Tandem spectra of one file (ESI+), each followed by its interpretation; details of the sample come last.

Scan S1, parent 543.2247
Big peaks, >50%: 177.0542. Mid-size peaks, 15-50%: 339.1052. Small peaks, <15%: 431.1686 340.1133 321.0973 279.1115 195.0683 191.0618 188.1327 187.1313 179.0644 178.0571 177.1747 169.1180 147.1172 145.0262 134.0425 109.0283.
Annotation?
Ion formula probably C28H35N2O9+. RT = 463 s.
Fragment ions: m/z 339.1052 C16H19O8+; m/z 321.0973 C16H17O7+; m/z 187.1313 C10H19O3+; m/z 179.0644 C5H11N2O5+; m/z 177.0542 C10H9O3+

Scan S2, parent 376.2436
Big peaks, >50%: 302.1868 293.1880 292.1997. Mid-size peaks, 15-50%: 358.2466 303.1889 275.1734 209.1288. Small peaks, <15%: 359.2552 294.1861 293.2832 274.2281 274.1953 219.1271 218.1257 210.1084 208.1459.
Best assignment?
Ion formula probably C22H34NO4+. A better scan would help confirm this. RT = 772 s.
Fragment ions: m/z 294.1861 C20H24NO+; m/z 293.1880 C21H25O+

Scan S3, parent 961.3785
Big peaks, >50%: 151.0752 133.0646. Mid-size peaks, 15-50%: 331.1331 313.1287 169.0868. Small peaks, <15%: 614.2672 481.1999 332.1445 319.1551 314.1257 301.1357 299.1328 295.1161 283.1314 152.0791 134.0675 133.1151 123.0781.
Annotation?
Ion formula probably C40H65O26+. Another ion of the same compound would help confirm this. RT = 507 s.
Fragment ions: m/z 331.1331 C22H19O3+; m/z 319.1551 C18H23O5+; m/z 313.1287 C15H21O7+; m/z 299.1328 C11H23O9+; m/z 295.1161 C15H19O6+; m/z 283.1314 C18H19O3+; m/z 169.0868 C9H13O3+; m/z 151.0752 C9H11O2+; m/z 133.0646 C9H9O+

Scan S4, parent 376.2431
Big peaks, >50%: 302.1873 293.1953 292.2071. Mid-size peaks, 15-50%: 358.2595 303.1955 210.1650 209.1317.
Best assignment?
Ion formula probably C22H34NO4+. A better scan would help confirm this. RT = 767 s.
Fragment ions: m/z 303.1955 C19H27O3+; m/z 292.2071 C21H26N+

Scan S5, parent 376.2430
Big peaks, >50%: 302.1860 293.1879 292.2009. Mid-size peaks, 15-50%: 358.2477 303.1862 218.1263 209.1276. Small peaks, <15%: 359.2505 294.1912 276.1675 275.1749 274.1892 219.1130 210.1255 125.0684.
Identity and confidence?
Ion formula probably C22H34NO4+. A better scan would help confirm this. RT = 772 s.
Fragment ions: m/z 293.1879 C21H25O+

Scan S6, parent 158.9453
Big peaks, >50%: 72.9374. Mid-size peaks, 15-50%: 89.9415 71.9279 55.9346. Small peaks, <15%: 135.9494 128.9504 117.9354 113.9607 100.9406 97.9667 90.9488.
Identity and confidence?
Reads as inorganic or metal-containing ion. RT = 1666 s

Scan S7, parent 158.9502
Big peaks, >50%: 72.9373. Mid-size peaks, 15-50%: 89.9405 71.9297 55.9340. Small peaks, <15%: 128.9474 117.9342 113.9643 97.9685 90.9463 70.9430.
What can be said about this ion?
Reads as inorganic or metal-containing ion. RT = 1673 s

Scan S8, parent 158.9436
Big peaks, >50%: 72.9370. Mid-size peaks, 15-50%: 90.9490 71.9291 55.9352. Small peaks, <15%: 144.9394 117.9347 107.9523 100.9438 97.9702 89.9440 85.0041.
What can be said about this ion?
Reads as inorganic or metal-containing ion. RT = 1666 s

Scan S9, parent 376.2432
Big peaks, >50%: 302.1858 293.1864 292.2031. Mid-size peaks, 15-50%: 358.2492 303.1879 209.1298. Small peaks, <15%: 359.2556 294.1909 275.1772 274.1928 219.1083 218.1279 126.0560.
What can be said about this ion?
Ion formula probably C22H34NO4+. A better scan would help confirm this. RT = 773 s.
Fragment ions: m/z 293.1864 C21H25O+; m/z 275.1772 C21H23+; m/z 126.0560 C6H8NO2+

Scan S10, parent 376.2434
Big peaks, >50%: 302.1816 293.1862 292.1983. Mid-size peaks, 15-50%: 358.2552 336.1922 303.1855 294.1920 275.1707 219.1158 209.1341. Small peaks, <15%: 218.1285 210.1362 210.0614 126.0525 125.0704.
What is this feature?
Ion formula probably C22H34NO4+. A better scan would help confirm this. RT = 768 s

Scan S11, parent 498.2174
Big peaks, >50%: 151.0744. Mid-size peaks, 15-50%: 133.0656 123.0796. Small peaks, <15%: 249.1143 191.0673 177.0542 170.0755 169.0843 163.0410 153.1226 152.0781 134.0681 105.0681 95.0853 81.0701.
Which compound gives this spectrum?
Likely formula C20H32O13 ([M+NH4]+, ion C20H36NO13+). RT = 503 s.
Fragment ions: m/z 169.0843 C9H13O3+; m/z 151.0744 C9H11O2+; m/z 133.0656 C9H9O+; m/z 123.0796 C8H11O+; m/z 105.0681 C8H9+; m/z 95.0853 C7H11+
Structure candidates for C20H32O13 [M+NH4]+, most likely first: CC1(O)CC(OC2OCC(O)C(O)C2O)C2C=COC(OC3OC(CO)C(O)C(O)C3O)C21 (in silico) (10%); CC1(O)CC(O)C2C=COC(OC3OC(COC4OCC(O)C(O)C4O)C(O)C(O)C3O)C21 (in silico) (4%); none of these (86%)

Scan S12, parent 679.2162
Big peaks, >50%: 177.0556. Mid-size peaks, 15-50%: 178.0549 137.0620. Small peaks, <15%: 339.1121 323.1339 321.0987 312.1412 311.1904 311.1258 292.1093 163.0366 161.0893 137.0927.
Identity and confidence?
Ion formula probably C32H39O16+. Likely class: Cinnamic acids and derivatives. RT = 494 s.
Fragment ions: m/z 323.1339 C13H23O9+; m/z 311.1258 C19H19O4+; m/z 177.0556 C10H9O3+

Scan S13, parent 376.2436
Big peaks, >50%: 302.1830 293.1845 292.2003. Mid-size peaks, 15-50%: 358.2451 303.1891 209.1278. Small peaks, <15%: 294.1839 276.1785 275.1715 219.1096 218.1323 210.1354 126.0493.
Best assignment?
Ion formula probably C22H34NO4+. A better scan would help confirm this. RT = 770 s

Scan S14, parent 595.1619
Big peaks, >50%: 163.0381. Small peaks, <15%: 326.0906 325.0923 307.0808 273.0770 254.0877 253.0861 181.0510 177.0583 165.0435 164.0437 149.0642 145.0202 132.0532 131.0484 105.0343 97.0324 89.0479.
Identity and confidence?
Ion formula probably C27H31O15+. RT = 485 s.
Fragment ions: m/z 325.0923 C15H17O8+; m/z 253.0861 C16H13O3+; m/z 181.0510 C9H9O4+; m/z 163.0381 C9H7O3+; m/z 131.0484 C9H7O+

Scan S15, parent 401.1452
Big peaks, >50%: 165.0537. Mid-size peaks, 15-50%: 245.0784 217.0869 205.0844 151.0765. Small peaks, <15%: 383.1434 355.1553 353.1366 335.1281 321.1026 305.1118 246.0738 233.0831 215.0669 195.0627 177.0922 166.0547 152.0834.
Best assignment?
Ion formula probably C18H25O10+. RT = 595 s.
Fragment ions: m/z 233.0831 C13H13O4+; m/z 217.0869 C13H13O3+; m/z 205.0844 C12H13O3+; m/z 195.0627 C10H11O4+; m/z 177.0922 C11H13O2+; m/z 165.0537 C9H9O3+; m/z 151.0765 C9H11O2+

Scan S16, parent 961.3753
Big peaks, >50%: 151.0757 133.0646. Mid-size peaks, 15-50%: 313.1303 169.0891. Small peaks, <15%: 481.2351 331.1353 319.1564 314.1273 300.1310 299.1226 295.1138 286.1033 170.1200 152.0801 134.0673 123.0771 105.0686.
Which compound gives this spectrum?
Likely formula C20H32O13 ([2M+H]+, ion C40H65O26+). Another ion of the same compound would help confirm this. RT = 506 s.
Fragment ions: m/z 319.1564 C18H23O5+; m/z 313.1303 C15H21O7+; m/z 151.0757 C9H11O2+; m/z 133.0646 C9H9O+

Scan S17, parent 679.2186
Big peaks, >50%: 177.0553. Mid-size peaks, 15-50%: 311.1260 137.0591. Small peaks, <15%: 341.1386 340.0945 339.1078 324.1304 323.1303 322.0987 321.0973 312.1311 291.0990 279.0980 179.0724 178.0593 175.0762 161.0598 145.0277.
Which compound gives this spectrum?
Ion formula probably C32H39O16+. Likely class: Cinnamic acids and derivatives. RT = 503 s.
Fragment ions: m/z 341.1386 C20H21O5+; m/z 339.1078 C16H19O8+; m/z 321.0973 C16H17O7+; m/z 311.1260 C19H19O4+; m/z 177.0553 C10H9O3+; m/z 175.0762 C11H11O2+; m/z 161.0598 C10H9O2+; m/z 145.0277 C9H5O2+; m/z 137.0591 C8H9O2+

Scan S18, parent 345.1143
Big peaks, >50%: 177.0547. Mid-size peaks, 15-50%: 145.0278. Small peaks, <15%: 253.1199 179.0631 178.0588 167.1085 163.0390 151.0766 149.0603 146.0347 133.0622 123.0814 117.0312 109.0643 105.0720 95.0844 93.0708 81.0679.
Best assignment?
Ion formula probably C15H21O9+. RT = 433 s.
Fragment ions: m/z 177.0547 C10H9O3+; m/z 151.0766 C9H11O2+; m/z 145.0278 C9H5O2+; m/z 95.0844 C7H11+
Structure candidates for C15H20O9 [M+H]+, most likely first: COc1cc(C=CC(=O)OC(O)C(O)C(O)C(O)CO)ccc1O (in silico) (17%); none of these (83%)

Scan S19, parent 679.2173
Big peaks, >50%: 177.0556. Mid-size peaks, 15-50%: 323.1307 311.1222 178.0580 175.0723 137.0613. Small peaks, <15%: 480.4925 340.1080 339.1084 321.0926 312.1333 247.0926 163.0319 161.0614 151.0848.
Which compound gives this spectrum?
Ion formula probably C32H39O16+. RT = 495 s.
Fragment ions: m/z 339.1084 C16H19O8+; m/z 321.0926 C23H13O2+; m/z 177.0556 C10H9O3+; m/z 161.0614 C10H9O2+; m/z 137.0613 C8H9O2+

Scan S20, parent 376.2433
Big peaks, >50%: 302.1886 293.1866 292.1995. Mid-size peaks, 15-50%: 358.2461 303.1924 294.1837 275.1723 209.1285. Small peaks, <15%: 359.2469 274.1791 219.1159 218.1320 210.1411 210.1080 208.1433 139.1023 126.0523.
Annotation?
Ion formula probably C22H34NO4+. A better scan would help confirm this. RT = 769 s

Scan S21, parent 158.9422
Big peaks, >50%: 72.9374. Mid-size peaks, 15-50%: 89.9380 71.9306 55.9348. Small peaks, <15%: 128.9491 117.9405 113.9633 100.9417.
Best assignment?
Reads as inorganic or metal-containing ion. RT = 1667 s

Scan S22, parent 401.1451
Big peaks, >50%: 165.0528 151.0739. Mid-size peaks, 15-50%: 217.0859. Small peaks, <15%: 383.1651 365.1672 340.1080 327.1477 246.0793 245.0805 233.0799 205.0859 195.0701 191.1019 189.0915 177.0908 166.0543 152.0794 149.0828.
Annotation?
Ion formula probably C18H25O10+. RT = 598 s.
Fragment ions: m/z 233.0799 C13H13O4+; m/z 217.0859 C13H13O3+; m/z 205.0859 C12H13O3+; m/z 189.0915 C12H13O2+; m/z 177.0908 C11H13O2+; m/z 165.0528 C9H9O3+; m/z 151.0739 C9H11O2+

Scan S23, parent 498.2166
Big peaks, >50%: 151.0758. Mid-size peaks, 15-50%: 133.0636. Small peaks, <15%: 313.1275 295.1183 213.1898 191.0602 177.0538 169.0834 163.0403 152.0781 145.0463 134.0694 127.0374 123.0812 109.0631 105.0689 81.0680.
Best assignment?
Likely formula C20H32O13 ([M+NH4]+, ion C20H36NO13+). RT = 504 s.
Fragment ions: m/z 151.0758 C9H11O2+; m/z 133.0636 C9H9O+; m/z 123.0812 C8H11O+; m/z 105.0689 C8H9+
Structure candidates for C20H32O13 [M+NH4]+, most likely first: CC1(O)CC(OC2OCC(O)C(O)C2O)C2C=COC(OC3OC(CO)C(O)C(O)C3O)C21 (in silico) (10%); CC1(O)CC(O)C2C=COC(OC3OC(COC4OCC(O)C(O)C4O)C(O)C(O)C3O)C21 (in silico) (4%); none of these (86%)

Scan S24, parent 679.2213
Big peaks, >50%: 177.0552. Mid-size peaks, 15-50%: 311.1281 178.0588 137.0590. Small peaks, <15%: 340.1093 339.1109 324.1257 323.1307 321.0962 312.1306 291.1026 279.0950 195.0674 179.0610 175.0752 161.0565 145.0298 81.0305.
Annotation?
Ion formula probably C32H39O16+. RT = 501 s.
Fragment ions: m/z 339.1109 C16H19O8+; m/z 321.0962 C16H17O7+; m/z 311.1281 C19H19O4+; m/z 177.0552 C10H9O3+; m/z 175.0752 C11H11O2+; m/z 145.0298 C9H5O2+; m/z 137.0590 C8H9O2+

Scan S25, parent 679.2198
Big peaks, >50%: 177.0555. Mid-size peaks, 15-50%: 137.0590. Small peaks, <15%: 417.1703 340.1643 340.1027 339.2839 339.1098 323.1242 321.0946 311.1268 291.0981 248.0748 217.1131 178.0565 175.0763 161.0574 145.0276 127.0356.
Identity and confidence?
Ion formula probably C32H39O16+. Likely class: Cinnamic acids and derivatives. RT = 496 s.
Fragment ions: m/z 339.1098 C16H19O8+; m/z 323.1242 C20H19O4+; m/z 321.0946 C16H17O7+; m/z 311.1268 C19H19O4+; m/z 177.0555 C10H9O3+; m/z 175.0763 C11H11O2+; m/z 145.0276 C9H5O2+; m/z 137.0590 C8H9O2+

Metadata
Source: Eremophila malacoides
MS platform: micrOTOF-Q II
Preparation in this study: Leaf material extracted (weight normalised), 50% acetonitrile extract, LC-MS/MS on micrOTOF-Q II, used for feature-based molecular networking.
Setting: eremean
Phylogenetic clade: h3
Material: leaf extract
Project: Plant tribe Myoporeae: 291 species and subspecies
